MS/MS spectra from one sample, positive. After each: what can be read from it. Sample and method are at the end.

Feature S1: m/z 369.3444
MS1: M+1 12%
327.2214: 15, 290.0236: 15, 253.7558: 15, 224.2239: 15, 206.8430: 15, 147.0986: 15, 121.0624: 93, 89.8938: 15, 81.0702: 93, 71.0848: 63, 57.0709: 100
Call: Ranked ion formulas (unconfirmed): C22H45N2O2+ 0.70. The first would be C22H44N2O2 as [M+H]+. Assuming C22H45N2O2+: peaks explained: 121.0624 C8H9O+, 81.0702 C6H9+, 71.0848 C5H11+, 57.0709 C4H9+. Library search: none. Retention 1682 s. Energy setting: 20.

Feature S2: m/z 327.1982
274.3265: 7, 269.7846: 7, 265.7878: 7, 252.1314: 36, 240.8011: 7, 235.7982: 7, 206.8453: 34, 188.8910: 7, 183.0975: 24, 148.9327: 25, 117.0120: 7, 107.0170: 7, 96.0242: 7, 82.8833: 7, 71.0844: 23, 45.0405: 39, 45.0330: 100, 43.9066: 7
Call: By mass alone: 71.0844 C5H11+, 45.0330 C2H5O+. Formula: undetermined. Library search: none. The spectrum may be mixed. Retention 1683 s. Energy setting: 20.

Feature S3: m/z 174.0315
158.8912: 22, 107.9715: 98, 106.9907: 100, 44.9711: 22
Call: [M+H]+ of C5H7N3O2S, probably Tiazotic acid, Cc1nc(SCC(=O)O)n[nH]1. Much of the strong signal is not assigned to this ion. Retention 1683 s. Energy setting: 20.

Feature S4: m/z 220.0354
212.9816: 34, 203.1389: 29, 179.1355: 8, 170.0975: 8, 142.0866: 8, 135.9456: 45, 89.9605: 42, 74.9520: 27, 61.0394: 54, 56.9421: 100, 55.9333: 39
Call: Likely inorganic or metal-containing ion. Retention 1683 s. Energy setting: 20.

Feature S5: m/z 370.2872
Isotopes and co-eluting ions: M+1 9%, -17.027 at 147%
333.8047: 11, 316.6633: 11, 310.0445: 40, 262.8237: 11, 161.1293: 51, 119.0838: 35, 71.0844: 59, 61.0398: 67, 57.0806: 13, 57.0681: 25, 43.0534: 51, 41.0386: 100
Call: By mass alone: 71.0844 C5H11+, 57.0681 C4H9+, 43.0534 C3H7+, 41.0386 C3H5+. Ranked ion formulas (unconfirmed): C20H40N3OS+ 0.22. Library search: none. Retention 1683 s. Energy setting: 20.

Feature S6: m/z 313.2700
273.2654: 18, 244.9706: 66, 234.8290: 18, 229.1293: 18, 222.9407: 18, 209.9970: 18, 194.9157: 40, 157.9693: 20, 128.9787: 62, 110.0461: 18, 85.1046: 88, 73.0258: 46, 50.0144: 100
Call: Ion formula probably C19H37O3+. This scan alone may not settle the call. Much of the strong signal is not assigned to this ion. Retention 1684 s. Energy setting: 20.

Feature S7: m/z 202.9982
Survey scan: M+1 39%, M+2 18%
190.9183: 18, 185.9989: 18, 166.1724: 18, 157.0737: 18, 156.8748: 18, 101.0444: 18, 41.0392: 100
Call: Formula: undetermined. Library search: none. Retention 1684 s. Energy setting: 20.

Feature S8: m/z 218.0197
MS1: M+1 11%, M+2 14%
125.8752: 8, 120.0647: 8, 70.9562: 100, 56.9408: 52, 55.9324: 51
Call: Likely inorganic or metal-containing ion. Retention 1684 s. Energy setting: 20.

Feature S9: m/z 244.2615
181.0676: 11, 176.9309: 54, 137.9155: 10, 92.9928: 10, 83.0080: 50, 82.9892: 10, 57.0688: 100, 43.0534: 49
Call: Ion formula probably C15H34NO+. Retention 1684 s. Energy setting: 20.
Candidates for C15H33NO [M+H]+, with the chance of each: laurixamine, CCCCCCCCCCCCOCCCN 30% | other 70%
Fragment ions: 43.0534 = C3H7+ | 57.0688 = C4H9+ loss of C11H25NO

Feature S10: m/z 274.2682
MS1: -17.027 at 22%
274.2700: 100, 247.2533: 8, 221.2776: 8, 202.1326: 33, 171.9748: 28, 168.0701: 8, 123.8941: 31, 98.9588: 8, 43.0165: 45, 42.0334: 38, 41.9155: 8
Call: By mass alone: 43.0165 C2H3O+, 42.0334 C2H4N+. Formula: undetermined. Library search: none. Retention 1684 s. Energy setting: 20.

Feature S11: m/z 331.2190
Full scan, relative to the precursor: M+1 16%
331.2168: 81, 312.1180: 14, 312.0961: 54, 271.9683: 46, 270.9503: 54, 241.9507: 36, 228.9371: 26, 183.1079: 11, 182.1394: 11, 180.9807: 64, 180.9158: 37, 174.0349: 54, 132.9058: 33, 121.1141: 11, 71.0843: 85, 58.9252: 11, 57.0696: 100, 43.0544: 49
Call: By mass alone: 71.0843 C5H11+, 57.0696 C4H9+, 43.0544 C3H7+. Formula: undetermined. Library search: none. Retention 1684 s. Energy setting: 20.

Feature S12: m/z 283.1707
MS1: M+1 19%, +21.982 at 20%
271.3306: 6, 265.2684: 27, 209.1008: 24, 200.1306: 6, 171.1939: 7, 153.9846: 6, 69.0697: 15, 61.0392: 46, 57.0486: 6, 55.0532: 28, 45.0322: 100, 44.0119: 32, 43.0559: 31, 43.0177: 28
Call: By mass alone: 69.0697 C5H9+, 55.0532 C4H7+, 45.0322 C2H5O+, 43.0177 C2H3O+. Formula: undetermined. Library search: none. Retention 1685 s. Energy setting: 20.

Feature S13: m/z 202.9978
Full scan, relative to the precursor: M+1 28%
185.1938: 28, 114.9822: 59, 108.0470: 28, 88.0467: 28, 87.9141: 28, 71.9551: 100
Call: Likely iron adduct ion: FeC6H11O4+. This scan alone may not settle the call. Retention 1685 s. Energy setting: 20.

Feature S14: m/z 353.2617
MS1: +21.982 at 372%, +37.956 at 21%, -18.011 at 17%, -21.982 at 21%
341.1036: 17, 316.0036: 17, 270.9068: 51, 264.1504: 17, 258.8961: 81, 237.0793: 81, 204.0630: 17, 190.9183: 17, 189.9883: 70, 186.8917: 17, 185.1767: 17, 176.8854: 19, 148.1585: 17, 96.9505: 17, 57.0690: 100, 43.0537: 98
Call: By mass alone: 57.0690 C4H9+, 43.0537 C3H7+. Formula: undetermined. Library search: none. Retention 1685 s. Energy setting: 20.

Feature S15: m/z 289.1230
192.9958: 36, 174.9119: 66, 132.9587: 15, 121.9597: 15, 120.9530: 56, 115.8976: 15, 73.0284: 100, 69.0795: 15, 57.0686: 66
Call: By mass alone: 73.0284 C3H5O2+, 57.0686 C4H9+. Formula: undetermined. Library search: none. Retention 1685 s. Energy setting: 20.

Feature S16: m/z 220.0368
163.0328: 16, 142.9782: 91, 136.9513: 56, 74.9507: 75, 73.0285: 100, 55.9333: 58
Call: Likely inorganic or metal-containing ion. Retention 1685 s. Energy setting: 20.

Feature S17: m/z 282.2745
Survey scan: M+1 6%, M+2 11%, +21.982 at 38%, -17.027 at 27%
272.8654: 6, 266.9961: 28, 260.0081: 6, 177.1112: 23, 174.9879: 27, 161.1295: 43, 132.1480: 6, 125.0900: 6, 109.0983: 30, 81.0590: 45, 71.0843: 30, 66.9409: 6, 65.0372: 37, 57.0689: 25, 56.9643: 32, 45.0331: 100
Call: Ion formula probably C18H36NO+. This scan alone may not settle the call. Much of the strong signal is not assigned to this ion. Retention 1685 s. Energy setting: 20.

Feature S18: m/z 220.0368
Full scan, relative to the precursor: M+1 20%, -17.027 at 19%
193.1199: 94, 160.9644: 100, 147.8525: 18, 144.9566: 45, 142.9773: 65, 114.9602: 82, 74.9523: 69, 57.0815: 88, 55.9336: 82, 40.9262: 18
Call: Likely inorganic or metal-containing ion. Retention 1686 s. Energy setting: 20.

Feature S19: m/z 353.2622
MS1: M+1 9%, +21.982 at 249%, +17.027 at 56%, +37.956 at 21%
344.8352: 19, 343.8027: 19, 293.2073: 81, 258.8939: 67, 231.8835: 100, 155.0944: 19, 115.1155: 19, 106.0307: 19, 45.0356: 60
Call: Ion formula probably C21H37O4+. Another ion of the same compound would help confirm this. Much of the strong signal is not assigned to this ion. Retention 1686 s. Energy setting: 20.

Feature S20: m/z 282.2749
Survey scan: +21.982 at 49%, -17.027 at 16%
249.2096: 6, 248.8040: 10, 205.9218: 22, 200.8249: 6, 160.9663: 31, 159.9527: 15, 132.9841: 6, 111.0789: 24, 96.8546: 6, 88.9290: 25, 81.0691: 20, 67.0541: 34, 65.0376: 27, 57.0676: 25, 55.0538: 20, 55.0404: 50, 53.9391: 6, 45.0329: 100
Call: Ion formula probably C18H36NO+. This scan alone may not settle the call. Retention 1686 s. Energy setting: 20.
Fragment ions: 45.0329 = C2H5O+ | 55.0538 = C4H7+ | 65.0376 = C5H5+ | 67.0541 = C5H7+ | 81.0691 = C6H9+ | 111.0789 = C7H11O+ loss of C11H25N

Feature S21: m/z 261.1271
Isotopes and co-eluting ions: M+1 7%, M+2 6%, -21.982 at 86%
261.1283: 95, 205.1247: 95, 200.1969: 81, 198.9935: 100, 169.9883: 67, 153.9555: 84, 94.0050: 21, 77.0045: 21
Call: Ion formula probably C10H22NaO6+. Another ion of the same compound would help confirm this. Much of the strong signal is not assigned to this ion. Retention 1686 s. Energy setting: 20.

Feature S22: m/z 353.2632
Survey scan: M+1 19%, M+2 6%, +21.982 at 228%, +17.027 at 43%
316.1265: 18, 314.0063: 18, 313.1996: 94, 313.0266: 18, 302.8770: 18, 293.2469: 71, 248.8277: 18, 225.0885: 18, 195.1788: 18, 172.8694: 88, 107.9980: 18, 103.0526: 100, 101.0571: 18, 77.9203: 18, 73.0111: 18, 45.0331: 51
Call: Ion formula probably C19H38NaO4+. Another ion of the same compound would help confirm this. Much of the strong signal is not assigned to this ion. Retention 1686 s. Energy setting: 20.

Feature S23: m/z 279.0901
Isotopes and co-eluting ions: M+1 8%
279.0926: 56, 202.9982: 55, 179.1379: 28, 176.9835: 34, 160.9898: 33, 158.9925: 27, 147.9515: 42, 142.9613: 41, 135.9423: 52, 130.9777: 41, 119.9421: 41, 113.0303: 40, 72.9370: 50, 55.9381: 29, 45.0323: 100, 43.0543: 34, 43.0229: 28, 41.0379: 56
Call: By mass alone: 45.0323 C2H5O+, 43.0543 C3H7+, 41.0379 C3H5+. Formula: undetermined. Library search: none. Retention 1686 s. Energy setting: 20.

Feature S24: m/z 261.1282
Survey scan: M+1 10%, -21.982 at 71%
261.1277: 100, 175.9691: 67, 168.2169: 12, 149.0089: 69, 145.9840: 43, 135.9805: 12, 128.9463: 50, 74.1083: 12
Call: Ion formula C10H22NaO6+; adduct and structure open. Another ion of the same compound would help confirm this. Much of the strong signal is not assigned to this ion. Retention 1687 s. Energy setting: 20.

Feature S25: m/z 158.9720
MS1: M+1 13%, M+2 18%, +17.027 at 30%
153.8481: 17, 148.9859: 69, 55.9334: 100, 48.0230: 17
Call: Likely inorganic or metal-containing ion. Retention 1687 s. Energy setting: 20.

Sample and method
Species: Homo sapiens
Acquired on: Bruker TIMS tof MS
Study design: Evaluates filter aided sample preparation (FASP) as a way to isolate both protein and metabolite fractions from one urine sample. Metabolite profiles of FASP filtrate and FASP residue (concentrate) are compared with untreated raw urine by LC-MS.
Preparation in this study: Urine centrifuged, passed through 10 kDa FASP membrane (filtrate and residue collected) or left untreated, water-diluted; reversed-phase C18 LC, Bruker timsTOF/QTOF, positive mode, auto-MS/MS.
Material: urine
Extract: FASP filtrate
Run details: factor: Metabolite peak Area; sample source: Urine
Project: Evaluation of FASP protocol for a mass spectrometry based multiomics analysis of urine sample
